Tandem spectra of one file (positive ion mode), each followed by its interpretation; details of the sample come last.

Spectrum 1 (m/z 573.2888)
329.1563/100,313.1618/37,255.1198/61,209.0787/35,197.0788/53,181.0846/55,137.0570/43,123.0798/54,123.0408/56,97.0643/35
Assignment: No confident match or formula. Eluted at 621 s.

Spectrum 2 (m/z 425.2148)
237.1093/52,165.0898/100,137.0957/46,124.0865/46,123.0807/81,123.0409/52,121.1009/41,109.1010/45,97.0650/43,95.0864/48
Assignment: C20H34NaO8+; most likely C20H34O8 as [M+Na]+. No structure assigned. A better scan would help confirm this. Estimated probability 0.86. Eluted at 610 s.
Peaks: 237.1093 = C11H18NaO4+ (C9H16O4 lost); 165.0898 = C10H13O2+; 137.0957 = C9H13O+; 121.1009 = C9H13+; 109.1010 = C8H13+; 97.0650 = C6H9O+

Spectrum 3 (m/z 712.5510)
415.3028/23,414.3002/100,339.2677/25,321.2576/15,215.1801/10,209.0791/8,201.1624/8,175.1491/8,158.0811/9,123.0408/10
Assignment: Tentative composition C44H74NO6+. Class: Steroids and steroid derivatives. Estimated probability 0.86. Eluted at 628 s.
Chance of each structure for C44H73NO6 [M+H]+: CCCCCC=CCC=CCCCCCCCC(=O)OC1CCC2(C)C(CCC3C2CC(O)C2(C)C(C(C)CCC(=O)NCC(=O)O)CCC32)C1, p=34%; not listed, p=66%
Peaks: 414.3002 = C26H40NO3+; 339.2677 = C24H35O+; 321.2576 = C24H33+; 201.1624 = C15H21+; 158.0811 = C7H12NO3+

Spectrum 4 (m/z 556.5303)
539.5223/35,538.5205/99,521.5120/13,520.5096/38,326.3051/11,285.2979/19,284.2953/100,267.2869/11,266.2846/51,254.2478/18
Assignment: Probably Cer 34:0;O3, C34H69NO4, as [M+H]+. Estimated probability 0.85. Eluted at 645 s.
Peaks: 538.5205 = C34H68NO3+ (H2O lost); 520.5096 = C34H66NO2+ (2 H2O lost); 326.3051 = C20H40NO2+; 284.2953 = C18H38NO+; 266.2846 = C18H36N+; 254.2478 = C16H32NO+

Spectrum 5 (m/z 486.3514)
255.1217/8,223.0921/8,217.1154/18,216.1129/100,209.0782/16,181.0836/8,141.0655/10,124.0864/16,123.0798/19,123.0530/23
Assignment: Fragments with one fitting formula: 141.0655 C6H9N2O2+, 124.0864 C6H10N3+. Eluted at 615 s.

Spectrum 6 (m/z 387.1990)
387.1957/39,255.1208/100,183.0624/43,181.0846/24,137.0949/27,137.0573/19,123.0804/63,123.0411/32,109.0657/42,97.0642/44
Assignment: C17H32NaO8+; most likely C17H32O8 as [M+Na]+. No structure assigned. A better scan would help confirm this. Estimated probability 0.73. Eluted at 646 s.
Peaks: 387.1957 = C17H32NaO8+ precursor; 255.1208 = C11H20NaO5+ (C6H12O3 lost); 183.0624 = C7H12NaO4+; 181.0846 = C10H13O3+; 137.0949 = C9H13O+; 137.0573 = C6H10NaO2+; 97.0642 = C6H9O+

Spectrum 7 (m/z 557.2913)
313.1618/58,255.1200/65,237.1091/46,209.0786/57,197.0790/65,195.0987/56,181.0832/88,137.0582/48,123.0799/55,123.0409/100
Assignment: Unknown. Eluted at 609 s.

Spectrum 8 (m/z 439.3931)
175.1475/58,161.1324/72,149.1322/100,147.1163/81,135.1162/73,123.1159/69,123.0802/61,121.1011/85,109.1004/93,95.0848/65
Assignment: Composition C31H51O+; not identified further. A better scan would help confirm this. Estimated probability 0.96. Eluted at 609 s.
Peaks: 175.1475 = C13H19+; 161.1324 = C12H17+; 149.1322 = C11H17+; 147.1163 = C11H15+; 135.1162 = C10H15+; 123.1159 = C9H15+; 121.1011 = C9H13+; 109.1004 = C8H13+; 95.0848 = C7H11+

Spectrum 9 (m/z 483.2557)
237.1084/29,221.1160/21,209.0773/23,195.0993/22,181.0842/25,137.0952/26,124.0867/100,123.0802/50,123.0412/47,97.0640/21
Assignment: Fragments with one fitting formula: 124.0867 C6H10N3+. Eluted at 647 s.

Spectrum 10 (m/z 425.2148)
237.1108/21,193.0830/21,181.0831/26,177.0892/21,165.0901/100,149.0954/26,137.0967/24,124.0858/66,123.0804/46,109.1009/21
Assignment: C20H34NaO8+; most likely C20H34O8 as [M+Na]+. No structure assigned. A better scan would help confirm this. Estimated probability 0.86. Eluted at 641 s.
Peaks: 237.1108 = C13H17O4+ (C7H17NaO4 lost); 193.0830 = C9H14NaO3+; 181.0831 = C8H14NaO3+; 165.0901 = C10H13O2+; 149.0954 = C10H13O+; 137.0967 = C9H13O+; 109.1009 = C8H13+

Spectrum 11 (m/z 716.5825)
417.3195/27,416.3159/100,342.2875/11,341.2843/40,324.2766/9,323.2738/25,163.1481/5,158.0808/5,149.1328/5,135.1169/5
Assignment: C44H78NO6+; most likely C44H77NO6 as [M+H]+. No structure assigned. Class: Steroids and steroid derivatives. Estimated probability 0.89. Eluted at 617 s.
Chance of each structure for C44H77NO6 [M+H]+: CCCCCCC(O)CCCCCCCCCCC(=O)OC1CCC2(C)C(CCC3C2CCC2(C)C(C(C)CCC(=O)NCC(=O)O)CCC32)C1 (in silico), p=17%; not listed, p=83%
Peaks: 416.3159 = C26H42NO3+; 341.2843 = C24H37O+; 323.2738 = C24H35+; 163.1481 = C12H19+; 158.0808 = C7H12NO3+; 149.1328 = C11H17+; 135.1169 = C10H15+

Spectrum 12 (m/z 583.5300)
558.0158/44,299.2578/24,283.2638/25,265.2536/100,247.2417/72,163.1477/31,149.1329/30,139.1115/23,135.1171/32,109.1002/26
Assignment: Composition C36H71O5+; not identified further. Estimated probability 0.94. Eluted at 650 s.
Peaks: 299.2578 = C18H35O3+; 283.2638 = C18H35O2+; 247.2417 = C18H31+; 163.1477 = C12H19+; 149.1329 = C11H17+; 139.1115 = C9H15O+; 135.1171 = C10H15+; 109.1002 = C8H13+

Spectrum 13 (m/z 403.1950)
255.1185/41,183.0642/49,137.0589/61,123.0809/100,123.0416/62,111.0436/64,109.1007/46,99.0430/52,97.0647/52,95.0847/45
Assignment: Fragments with one fitting formula: 109.1007 C8H13+, 97.0647 C6H9O+, 95.0847 C7H11+. Eluted at 627 s.

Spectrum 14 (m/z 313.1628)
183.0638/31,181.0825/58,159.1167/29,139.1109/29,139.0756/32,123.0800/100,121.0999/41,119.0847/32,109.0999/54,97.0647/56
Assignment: Tentative composition C14H26NaO6+. The call may need more than this one scan. Estimated probability 0.51. Eluted at 649 s.
Peaks: 181.0825 = C8H14NaO3+ (C6H12O3 lost); 159.1167 = C12H15+ (C2H11NaO6 lost); 139.1109 = C9H15O+ (C5H11NaO5 lost); 139.0756 = C8H11O2+ (C6H15NaO4 lost); 121.0999 = C9H13+ (C5H13NaO6 lost); 119.0847 = C9H11+ (C5H15NaO6 lost); 97.0647 = C6H9O+

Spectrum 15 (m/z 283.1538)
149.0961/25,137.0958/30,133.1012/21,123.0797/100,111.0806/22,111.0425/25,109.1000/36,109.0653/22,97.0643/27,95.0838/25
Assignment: [M+H]+ of C15H22O5, probably artemisinin, CC1CCC2C(C)C(=O)OC3OC4(C)CCC1C32OO4. Estimated probability 0.72. Eluted at 641 s.
Chance of each structure for C15H22O5 [M+H]+: artemisinin, CC1CCC2C(C)C(=O)OC3OC4(C)CCC1C32OO4, p=72%; CC1CCC2CC(=O)OC3(C)OC4(C)CCC1C23OO4, p=5%; CC1CCC23OOC(C)(O2)C2OC3(C1)C(C)C(=O)C2C, p=4%; CC1COC2OC3(C)CCC4C(C)C(=O)CC1C24OO3, p=3%; not listed, p=16%
Peaks: 149.0961 = C10H13O+ (C5H10O4 lost); 137.0958 = C9H13O+ (C6H10O4 lost); 133.1012 = C10H13+ (C5H10O5 lost); 111.0806 = C7H11O+ (C8H12O4 lost); 109.1000 = C8H13+ (C7H10O5 lost); 109.0653 = C7H9O+ (C8H14O4 lost); 97.0643 = C6H9O+ (C9H14O4 lost)

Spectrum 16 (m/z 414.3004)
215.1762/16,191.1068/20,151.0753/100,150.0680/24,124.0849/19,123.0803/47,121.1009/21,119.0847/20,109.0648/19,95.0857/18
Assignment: Tentative composition C26H40NO3+. Possibly formed in the source. Estimated probability 0.80. Eluted at 649 s.
Peaks: 191.1068 = C12H15O2+; 151.0753 = C9H11O2+; 150.0680 = C9H10O2+•; 121.1009 = C9H13+; 119.0847 = C9H11+; 109.0648 = C7H9O+; 95.0857 = C7H11+

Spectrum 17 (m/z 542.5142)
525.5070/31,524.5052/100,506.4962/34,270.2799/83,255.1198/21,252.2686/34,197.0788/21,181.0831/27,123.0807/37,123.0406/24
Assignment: Composition C33H68NO4+; not identified further. Eluted at 629 s.

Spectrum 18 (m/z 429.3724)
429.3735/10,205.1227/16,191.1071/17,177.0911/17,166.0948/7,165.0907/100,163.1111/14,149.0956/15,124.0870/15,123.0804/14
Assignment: C29H49O2+; most likely C29H48O2 as [M+H]+. No structure assigned. Class: Prenol lipids. Estimated probability 0.82. Eluted at 622 s.
Chance of each structure for C29H48O2 [M+H]+: Cc1c(C)c2c(c(C)c1O)C=CC(C)(CCCC(C)CCCC(C)CCCC(C)C)O2, p=44%; not listed, p=56%
Peaks: 429.3735 = C29H49O2+ precursor; 205.1227 = C13H17O2+; 191.1071 = C12H15O2+; 177.0911 = C11H13O2+; 165.0907 = C10H13O2+; 163.1111 = C11H15O+; 149.0956 = C10H13O+

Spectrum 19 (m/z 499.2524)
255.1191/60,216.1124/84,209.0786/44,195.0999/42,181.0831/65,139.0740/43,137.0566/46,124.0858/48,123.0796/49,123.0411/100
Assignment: Tentative composition C23H40NaO10+. Estimated probability 0.56. Eluted at 628 s.
Peaks: 255.1191 = C11H20NaO5+; 216.1124 = C12H17NaO2+•; 181.0831 = C8H14NaO3+; 137.0566 = C6H10NaO2+

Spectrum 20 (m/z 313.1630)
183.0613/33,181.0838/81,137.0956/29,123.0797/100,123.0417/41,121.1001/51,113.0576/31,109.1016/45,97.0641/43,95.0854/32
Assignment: Tentative composition C14H26NaO6+. Another ion of the same compound would help confirm this. Estimated probability 0.62. Eluted at 619 s.
Peaks: 181.0838 = C8H14NaO3+ (C6H12O3 lost); 137.0956 = C9H13O+ (C5H13NaO5 lost); 121.1001 = C9H13+ (C5H13NaO6 lost); 113.0576 = C4H10NaO2+; 109.1016 = C8H13+; 97.0641 = C6H9O+; 95.0854 = C7H11+

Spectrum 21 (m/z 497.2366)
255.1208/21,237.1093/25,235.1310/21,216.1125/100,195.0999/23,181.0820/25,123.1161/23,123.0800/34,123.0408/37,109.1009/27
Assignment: Fragments with one fitting formula: 123.1161 C9H15+, 109.1009 C8H13+. Eluted at 615 s.

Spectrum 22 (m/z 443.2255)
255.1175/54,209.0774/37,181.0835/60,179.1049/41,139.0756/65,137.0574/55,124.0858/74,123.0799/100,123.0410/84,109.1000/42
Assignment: Tentative composition C20H36NaO9+. A better scan would help confirm this. Estimated probability 0.72. Eluted at 621 s.
Peaks: 181.0835 = C8H14NaO3+; 139.0756 = C8H11O2+; 137.0574 = C6H10NaO2+; 109.1000 = C8H13+

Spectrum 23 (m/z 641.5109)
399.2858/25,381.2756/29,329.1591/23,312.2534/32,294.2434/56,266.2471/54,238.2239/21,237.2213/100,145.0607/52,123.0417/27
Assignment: C36H69N2O7+; most likely C36H68N2O7 as [M+H]+. No structure assigned. Class: Carboxylic acids and derivatives. Estimated probability 0.98. Eluted at 630 s.
Chance of each structure for C36H68N2O7 [M+H]+: NAGlySer 15:0/16:0, CCCCCCCCCCCCCCC(=O)OC(CCCCCCCC)CCCCCCC(=O)NCC(=O)NC(CO)C(=O)O, p=23%; CC(C)CCCCCCCCCCCC(=O)OC(CCCCCCCCCCC(C)C)CC(=O)NCC(=O)NC(CO)C(=O)O, p=18%; Topostin D (D640), CCCCCCCCCCCCCC(CC(=O)NCC(=O)NC(CO)C(=O)O)OC(=O)CCCCCCCCCCCC(C)C, p=11%; not listed, p=48%
Peaks: 399.2858 = C21H39N2O5+; 381.2756 = C21H37N2O4+; 329.1591 = C16H25O7+; 312.2534 = C18H34NO3+; 294.2434 = C18H32NO2+; 266.2471 = C17H32NO+; 237.2213 = C16H29O+; 145.0607 = C5H9N2O3+

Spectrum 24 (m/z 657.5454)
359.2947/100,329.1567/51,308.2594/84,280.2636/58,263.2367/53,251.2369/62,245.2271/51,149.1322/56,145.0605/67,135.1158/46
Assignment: Composition C42H73O5+; not identified further. A better scan would help confirm this. Eluted at 642 s.

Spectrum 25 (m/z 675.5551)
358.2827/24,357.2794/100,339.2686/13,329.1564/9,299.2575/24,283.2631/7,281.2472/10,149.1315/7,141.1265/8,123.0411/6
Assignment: C42H75O6+; most likely C42H74O6 as [M+H]+. No structure assigned. Class: Steroids and steroid derivatives. A better scan would help confirm this. Estimated probability 0.83. Eluted at 618 s.
Chance of each structure for C42H74O6 [M+H]+: CCCCCCC(O)CCCCCCCCCCC(=O)OC1CCC2(C)C(CCC3C2CC(O)C2(C)C(C(C)CCC(=O)O)CCC32)C1 (in silico), p=7%; CCCCCCC(O)CCCCCCCCCCC(=O)OC1CCC2(C)C(C1)CC(O)C1C2CCC2(C)C(C(C)CCC(=O)O)CCC12 (in silico), p=5%; not listed, p=88%
Peaks: 357.2794 = C24H37O2+; 339.2686 = C24H35O+; 299.2575 = C18H35O3+; 283.2631 = C18H35O2+; 281.2472 = C18H33O2+; 149.1315 = C11H17+; 141.1265 = C9H17O+

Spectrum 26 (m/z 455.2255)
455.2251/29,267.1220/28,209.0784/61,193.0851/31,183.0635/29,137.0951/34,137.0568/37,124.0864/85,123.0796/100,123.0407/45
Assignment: Tentative composition C21H36NaO9+. The call may need more than this one scan. Estimated probability 0.52. Eluted at 650 s.
Peaks: 455.2251 = C21H36NaO9+ precursor; 267.1220 = C14H19O5+ (C7H17NaO4 lost); 193.0851 = C11H13O3+; 137.0951 = C9H13O+; 137.0568 = C6H10NaO2+

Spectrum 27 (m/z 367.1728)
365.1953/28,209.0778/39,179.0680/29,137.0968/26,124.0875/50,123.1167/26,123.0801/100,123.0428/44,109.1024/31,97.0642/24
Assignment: Tentative composition C17H28NaO7+. Estimated probability 0.52. Eluted at 636 s.
Peaks: 179.0680 = C8H12NaO3+ (C9H16O4 lost); 123.1167 = C9H15+; 97.0642 = C6H9O+

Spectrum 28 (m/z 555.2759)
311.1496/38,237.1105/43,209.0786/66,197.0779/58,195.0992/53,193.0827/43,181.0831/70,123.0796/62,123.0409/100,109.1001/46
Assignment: Fragments with one fitting formula: 109.1001 C8H13+. Eluted at 612 s.

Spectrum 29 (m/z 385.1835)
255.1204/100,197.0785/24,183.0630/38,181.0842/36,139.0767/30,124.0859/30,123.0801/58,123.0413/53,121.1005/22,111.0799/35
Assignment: Tentative composition C17H30NaO8+. Another ion of the same compound would help confirm this. Estimated probability 0.78. Eluted at 633 s.
Peaks: 255.1204 = C11H20NaO5+ (C6H10O3 lost); 197.0785 = C8H14NaO4+ (C9H16O4 lost); 183.0630 = C7H12NaO4+; 121.1005 = C9H13+; 111.0799 = C7H11O+

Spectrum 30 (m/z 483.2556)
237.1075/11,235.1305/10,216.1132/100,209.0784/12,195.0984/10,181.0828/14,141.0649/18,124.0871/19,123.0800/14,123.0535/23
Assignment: Fragments with one fitting formula: 141.0649 C6H9N2O2+. Eluted at 616 s.

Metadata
Species named by the depositors: Homo sapiens
Acquired on: maXis
Sample metadata: extract: ethanol; method: C18 RP-UHPLC, positive polarity, Bruker maXis Impact
Dataset: CIAO C18-LC-MS/MS Positive Polarity
